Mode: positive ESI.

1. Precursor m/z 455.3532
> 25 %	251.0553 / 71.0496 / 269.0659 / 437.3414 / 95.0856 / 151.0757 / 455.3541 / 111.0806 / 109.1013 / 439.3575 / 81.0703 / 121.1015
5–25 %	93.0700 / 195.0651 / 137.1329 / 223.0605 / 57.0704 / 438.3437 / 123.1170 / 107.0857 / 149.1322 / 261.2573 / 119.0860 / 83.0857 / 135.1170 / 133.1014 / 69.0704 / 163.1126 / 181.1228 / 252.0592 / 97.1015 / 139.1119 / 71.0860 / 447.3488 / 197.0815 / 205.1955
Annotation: Ion formula probably C30H47O3+. Confidence 0.85. Retention time: 315 s.
Peak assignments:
- 57.0704: C4H9+
- 69.0704: C5H9+
- 71.0496: C4H7O+
- 71.0860: C5H11+
- 81.0703: C6H9+
- 83.0857: C6H11+
- 93.0700: C7H9+
- 95.0856: C7H11+
- 97.1015: C7H13+
- 107.0857: C8H11+
- 109.1013: C8H13+
- 111.0806: C7H11O+
- 119.0860: C9H11+
- 123.1170: C9H15+
- 133.1014: C10H13+
- 135.1170: C10H15+
- 137.1329: C10H17+
- 139.1119: C9H15O+
- 149.1322: C11H17+
- 151.0757: C9H11O2+
- 163.1126: C11H15O+
- 181.1228: C11H17O2+
- 205.1955: C15H25+
- 261.2573: C19H33+
- 437.3414: C30H45O2+
- 455.3541: precursor

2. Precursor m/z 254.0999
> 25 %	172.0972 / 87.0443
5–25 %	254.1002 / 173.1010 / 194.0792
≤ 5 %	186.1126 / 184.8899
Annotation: Tentatively 2-[acetyl(2-acetyloxyethyl)amino]ethyl acetate, CC(=O)OCCN(CCOC(C)=O)C(C)=O (C10H17NO5, [M+Na]+). Confidence 0.65. Retention time: 328 s.
Peak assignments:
- 87.0443: C4H7O2+
- 172.0972: C8H14NO3+
- 186.1126: C9H16NO3+
- 194.0792: C8H13NNaO3+
- 254.1002: precursor
Structure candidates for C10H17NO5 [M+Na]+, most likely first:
- 2-[acetyl(2-acetyloxyethyl)amino]ethyl acetate, CC(=O)OCCN(CCOC(C)=O)C(C)=O, p=0.65
- other, p=0.35

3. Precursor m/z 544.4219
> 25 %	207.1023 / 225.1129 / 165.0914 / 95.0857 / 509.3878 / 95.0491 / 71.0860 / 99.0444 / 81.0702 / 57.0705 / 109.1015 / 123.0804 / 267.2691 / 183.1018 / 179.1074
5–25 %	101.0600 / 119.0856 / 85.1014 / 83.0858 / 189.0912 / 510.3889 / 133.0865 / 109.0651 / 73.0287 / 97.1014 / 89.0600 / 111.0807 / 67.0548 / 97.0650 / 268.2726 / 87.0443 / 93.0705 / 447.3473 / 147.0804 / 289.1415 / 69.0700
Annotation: C30H58NO7+; most likely C30H54O7 as [M+NH4]+. No structure assigned. Confidence 0.82. Retention time: 332 s.
Peak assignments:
- 57.0705: C4H9+
- 67.0548: C5H7+
- 69.0700: C5H9+
- 71.0860: C5H11+
- 73.0287: C3H5O2+
- 81.0702: C6H9+
- 83.0858: C6H11+
- 85.1014: C6H13+
- 87.0443: C4H7O2+
- 93.0705: C7H9+
- 95.0491: C6H7O+
- 95.0857: C7H11+
- 97.0650: C6H9O+
- 97.1014: C7H13+
- 99.0444: C5H7O2+
- 101.0600: C5H9O2+
- 109.0651: C7H9O+
- 109.1015: C8H13+
- 111.0807: C7H11O+
- 119.0856: C9H11+
- 147.0804: C10H11O+
- 165.0914: C10H13O2+
- 179.1074: C11H15O2+
- 183.1018: C10H15O3+
- 189.0912: C12H13O2+
- 207.1023: C12H15O3+
- 225.1129: C12H17O4+
- 267.2691: C18H35O+
- 447.3473: C28H47O4+
- 509.3878: C30H53O6+

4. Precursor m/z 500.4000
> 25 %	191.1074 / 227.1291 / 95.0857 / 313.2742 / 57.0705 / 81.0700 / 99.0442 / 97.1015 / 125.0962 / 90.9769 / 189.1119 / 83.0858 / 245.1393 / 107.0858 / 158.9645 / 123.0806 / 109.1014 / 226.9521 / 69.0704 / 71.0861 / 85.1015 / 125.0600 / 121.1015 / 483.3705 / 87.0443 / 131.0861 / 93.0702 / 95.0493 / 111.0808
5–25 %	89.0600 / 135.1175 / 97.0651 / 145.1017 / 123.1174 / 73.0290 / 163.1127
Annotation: Low-mass fragments fit 163.1127 C11H15O+, 145.1017 C11H13+, 135.1175 C10H15+, 131.0861 C10H11+, 123.1174 C9H15+, 109.1014 C8H13+, 107.0858 C8H11+, 97.1015 C7H13+, 95.0857 C7H11+, 93.0702 C7H9+, 89.0600 C4H9O2+, 87.0443 C4H7O2+, 85.1015 C6H13+, 83.0858 C6H11+, 81.0700 C6H9+, 73.0290 C3H5O2+, 71.0861 C5H11+, 69.0704 C5H9+, 57.0705 C4H9+. Formula: undetermined. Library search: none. Retention time: 314 s.

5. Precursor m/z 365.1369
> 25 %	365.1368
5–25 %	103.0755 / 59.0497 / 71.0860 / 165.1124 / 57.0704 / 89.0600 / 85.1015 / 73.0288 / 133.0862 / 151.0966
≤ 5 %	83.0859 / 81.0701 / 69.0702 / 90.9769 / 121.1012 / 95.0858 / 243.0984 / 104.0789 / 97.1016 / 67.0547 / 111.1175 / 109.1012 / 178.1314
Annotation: Low-mass fragments fit 111.1175 C8H15+, 97.1016 C7H13+, 95.0858 C7H11+, 89.0600 C4H9O2+, 85.1015 C6H13+, 83.0859 C6H11+, 81.0701 C6H9+, 73.0288 C3H5O2+, 71.0860 C5H11+, 69.0702 C5H9+, 67.0547 C5H7+, 59.0497 C3H7O+, 57.0704 C4H9+. Formula candidates: C22H21O5+ (score 0.26, explains 92%); C15H26O8P+ (score 0.24, explains 95%). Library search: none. Retention time: 311 s.

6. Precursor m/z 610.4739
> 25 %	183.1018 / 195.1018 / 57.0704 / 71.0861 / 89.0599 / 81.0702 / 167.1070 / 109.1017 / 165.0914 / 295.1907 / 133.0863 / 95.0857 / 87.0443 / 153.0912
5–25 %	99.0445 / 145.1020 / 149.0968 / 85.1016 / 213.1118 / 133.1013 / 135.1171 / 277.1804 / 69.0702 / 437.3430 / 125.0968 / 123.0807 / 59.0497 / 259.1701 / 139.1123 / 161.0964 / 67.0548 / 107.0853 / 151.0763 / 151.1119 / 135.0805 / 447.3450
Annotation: Ion formula probably C35H64NO7+. Confidence 0.54. Retention time: 319 s.
Peak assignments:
- 57.0704: C4H9+
- 59.0497: C3H7O+
- 67.0548: C5H7+
- 69.0702: C5H9+
- 71.0861: C5H11+
- 81.0702: C6H9+
- 85.1016: C6H13+
- 87.0443: C4H7O2+
- 95.0857: C7H11+
- 99.0445: C5H7O2+
- 107.0853: C8H11+
- 109.1017: C8H13+
- 133.1013: C10H13+
- 135.0805: C9H11O+
- 135.1171: C10H15+
- 139.1123: C9H15O+
- 145.1020: C11H13+
- 149.0968: C10H13O+
- 151.0763: C9H11O2+
- 151.1119: C10H15O+
- 153.0912: C9H13O2+
- 161.0964: C11H13O+
- 165.0914: C10H13O2+
- 167.1070: C10H15O2+
- 183.1018: C10H15O3+
- 195.1018: C11H15O3+
- 213.1118: C11H17O4+
- 259.1701: C17H23O2+
- 277.1804: C17H25O3+
- 295.1907: C17H27O4+
- 447.3450: C28H47O4+
Structure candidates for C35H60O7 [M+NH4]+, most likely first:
- CCCCCCCCCCCCC(O)C1CCC(C(O)CCCCC(=O)CC2CCCC(CC3=CC(C)OC3=O)O2)O1, p=0.20
- CCCCCCCCC(O)C1CCC(C2CCC(C(O)CCCCC(=O)CCCCCCCC3=CC(C)OC3=O)O2)O1, p=0.05
- other, p=0.75

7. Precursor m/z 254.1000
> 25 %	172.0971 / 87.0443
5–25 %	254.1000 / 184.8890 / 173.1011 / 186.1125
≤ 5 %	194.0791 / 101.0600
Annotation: Tentatively 2-[acetyl(2-acetyloxyethyl)amino]ethyl acetate, CC(=O)OCCN(CCOC(C)=O)C(C)=O (C10H17NO5, [M+Na]+). Confidence 0.65. Retention time: 318 s.
Peak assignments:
- 87.0443: C4H7O2+
- 101.0600: C5H9O2+
- 172.0971: C8H14NO3+
- 186.1125: C9H16NO3+
- 194.0791: C8H13NNaO3+
- 254.1000: precursor
Structure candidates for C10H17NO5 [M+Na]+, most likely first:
- 2-[acetyl(2-acetyloxyethyl)amino]ethyl acetate, CC(=O)OCCN(CCOC(C)=O)C(C)=O, p=0.65
- other, p=0.35

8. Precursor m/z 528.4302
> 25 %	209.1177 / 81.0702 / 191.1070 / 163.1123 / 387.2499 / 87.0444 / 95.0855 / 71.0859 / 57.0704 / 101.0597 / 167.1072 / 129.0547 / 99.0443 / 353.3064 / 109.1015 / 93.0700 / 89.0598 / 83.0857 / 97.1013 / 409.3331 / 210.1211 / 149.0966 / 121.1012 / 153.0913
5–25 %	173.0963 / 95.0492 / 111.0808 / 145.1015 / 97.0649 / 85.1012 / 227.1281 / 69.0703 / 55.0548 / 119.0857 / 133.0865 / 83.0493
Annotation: Ion formula probably C30H58NO6+. Confidence 0.59. Retention time: 327 s.
Peak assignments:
- 55.0548: C4H7+
- 57.0704: C4H9+
- 69.0703: C5H9+
- 71.0859: C5H11+
- 81.0702: C6H9+
- 83.0493: C5H7O+
- 83.0857: C6H11+
- 85.1012: C6H13+
- 87.0444: C4H7O2+
- 93.0700: C7H9+
- 95.0492: C6H7O+
- 95.0855: C7H11+
- 97.0649: C6H9O+
- 97.1013: C7H13+
- 99.0443: C5H7O2+
- 101.0597: C5H9O2+
- 109.1015: C8H13+
- 111.0808: C7H11O+
- 119.0857: C9H11+
- 129.0547: C6H9O3+
- 145.1015: C11H13+
- 149.0966: C10H13O+
- 153.0913: C9H13O2+
- 163.1123: C11H15O+
- 167.1072: C10H15O2+
- 173.0963: C12H13O+
- 191.1070: C12H15O2+
- 209.1177: C12H17O3+
- 227.1281: C12H19O4+
- 353.3064: C22H41O3+
- 409.3331: C25H45O4+

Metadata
Source: Homo sapiens
MS platform: Q Exactive
Extract: ethanol-water (9:1)
Material: arm skin swab
Method: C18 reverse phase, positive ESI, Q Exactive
